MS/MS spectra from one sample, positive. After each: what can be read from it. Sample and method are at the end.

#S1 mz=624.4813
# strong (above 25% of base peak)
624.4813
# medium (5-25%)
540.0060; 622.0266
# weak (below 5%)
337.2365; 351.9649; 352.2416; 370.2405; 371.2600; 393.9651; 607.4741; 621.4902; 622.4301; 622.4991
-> Composition C34H67NNaO7+; not identified further. Another ion of the same compound would help confirm this. RT = 10.1 min

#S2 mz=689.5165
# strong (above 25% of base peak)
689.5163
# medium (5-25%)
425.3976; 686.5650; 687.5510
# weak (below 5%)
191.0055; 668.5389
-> Composition C36H74NaO10+; not identified further. Another ion of the same compound would help confirm this. RT = 10.1 min

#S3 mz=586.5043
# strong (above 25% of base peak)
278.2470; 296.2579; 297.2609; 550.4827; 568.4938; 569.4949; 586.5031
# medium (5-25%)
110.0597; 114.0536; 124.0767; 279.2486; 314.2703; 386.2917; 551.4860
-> Tentatively the lipid Cer 34:1;O5 (C34H67NO6, [M+H]+). Estimated probability 0.76. RT = 10.1 min.
Peak assignments: 110.0597 C6H8NO+; 124.0767 C7H10NO+; 278.2470 C18H32NO+; 296.2579 C18H34NO2+; 314.2703 C18H36NO3+; 386.2917 C21H40NO5+; 550.4827 C34H64NO4+ (loss of 2 H2O); 568.4938 C34H66NO5+ (loss of H2O); 586.5031 C34H68NO6+ precursor

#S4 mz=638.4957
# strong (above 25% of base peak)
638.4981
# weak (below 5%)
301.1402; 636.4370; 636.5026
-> Composition C35H69NNaO7+; not identified further. Another ion of the same compound would help confirm this. RT = 10.3 min

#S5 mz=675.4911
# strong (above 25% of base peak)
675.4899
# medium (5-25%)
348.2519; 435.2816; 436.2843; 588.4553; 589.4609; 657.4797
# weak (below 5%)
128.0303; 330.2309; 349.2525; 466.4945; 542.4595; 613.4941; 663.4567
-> [M+Na]+ of C37H68N2O7; a weak lead is CC(C)CCCCCCCC=CCCC(=O)OC(CCCCCCCCCCCC(C)C)CC(=O)NCC(=O)NC(CO)C(=O)O or something close to it. Likely class: Carboxylic acids and derivatives. Estimated probability 0.51. RT = 11.3 min.
Peak assignments: 435.2816 C22H40N2NaO5+; 436.2843 C25H40O6+•; 542.4595 C35H60NO3+; 613.4941 C36H66N2NaO4+ (loss of CH2O3); 657.4797 C37H66N2NaO6+ (loss of H2O); 675.4899 C37H68N2NaO7+ precursor
Candidates for C37H68N2O7 [M+Na]+, with the chance of each: CC(C)CCCCCCCC=CCCC(=O)OC(CCCCCCCCCCCC(C)C)CC(=O)NCC(=O)NC(CO)C(=O)O (0.38); CCCCCC=CCCCCCCCC(=O)OC(CCCCCCCC)CCCCCCCC(=O)NCC(=O)NC(CO)C(=O)O (0.13); CCCCCC=CCCCCCCCC(=O)OC(CCCCCCC)CCCCCCCCC(=O)NCC(=O)NC(CO)C(=O)O (in silico) (0.03); something else (0.46)

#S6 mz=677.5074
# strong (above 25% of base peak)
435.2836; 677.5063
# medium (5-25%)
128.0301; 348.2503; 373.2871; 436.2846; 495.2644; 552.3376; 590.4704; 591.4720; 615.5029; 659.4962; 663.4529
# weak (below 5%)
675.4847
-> Tentative composition C37H70N2NaO7+. The call may need more than this one scan. RT = 11.8 min

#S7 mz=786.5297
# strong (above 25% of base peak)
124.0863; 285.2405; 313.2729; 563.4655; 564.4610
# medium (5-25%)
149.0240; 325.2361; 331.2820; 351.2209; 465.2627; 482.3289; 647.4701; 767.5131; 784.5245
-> Tentative composition C42H77NO10P+. Likely class: Glycerophospholipids. Estimated probability 0.74. RT = 12.0 min.
Peak assignments: 149.0240 C8H5O3+; 285.2405 C17H33O3+; 313.2729 C19H37O3+; 325.2361 C19H33O4+; 331.2820 C19H39O4+; 351.2209 C23H29NO2+•; 465.2627 C22H42O8P+; 563.4655 C35H63O5+; 564.4610 C34H62NO5+; 767.5131 C42H74NO9P+•

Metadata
Source: Cyanobacteria
Mass spectrometer: maXis
Title: Cyanobacteria Plate 32 33 34
